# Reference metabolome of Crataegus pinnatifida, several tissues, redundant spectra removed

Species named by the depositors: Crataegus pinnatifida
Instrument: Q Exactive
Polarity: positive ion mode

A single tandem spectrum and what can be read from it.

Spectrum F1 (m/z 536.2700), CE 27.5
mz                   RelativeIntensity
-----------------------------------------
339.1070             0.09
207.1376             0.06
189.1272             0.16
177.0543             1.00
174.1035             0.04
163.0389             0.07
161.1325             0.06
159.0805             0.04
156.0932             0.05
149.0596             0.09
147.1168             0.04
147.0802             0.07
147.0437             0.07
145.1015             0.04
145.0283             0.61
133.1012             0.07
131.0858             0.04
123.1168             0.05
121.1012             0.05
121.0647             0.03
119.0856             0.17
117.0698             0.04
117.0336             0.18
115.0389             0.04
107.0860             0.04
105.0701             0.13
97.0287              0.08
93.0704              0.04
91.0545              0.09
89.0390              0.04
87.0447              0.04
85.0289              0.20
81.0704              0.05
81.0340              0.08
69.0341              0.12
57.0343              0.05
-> Tentative composition C24H42NO12+.
Annotated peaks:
- 57.0343 = C3H5O+
- 69.0341 = C4H5O+
- 81.0340 = C5H5O+
- 81.0704 = C6H9+
- 85.0289 = C4H5O2+
- 87.0447 = C4H7O2+
- 89.0390 = C7H5+
- 91.0545 = C7H7+
- 97.0287 = C5H5O2+
- 105.0701 = C8H9+
- 107.0860 = C8H11+
- 117.0336 = C8H5O+
- 119.0856 = C9H11+
- 121.1012 = C9H13+
- 123.1168 = C9H15+
- 133.1012 = C10H13+
- 145.0283 = C9H5O2+
- 147.0437 = C9H7O2+
- 147.0802 = C10H11O+
- 147.1168 = C11H15+
- 149.0596 = C9H9O2+
- 161.1325 = C12H17+
- 163.0389 = C9H7O3+
- 177.0543 = C10H9O3+
- 189.1272 = C13H17O+
- 207.1376 = C13H19O2+
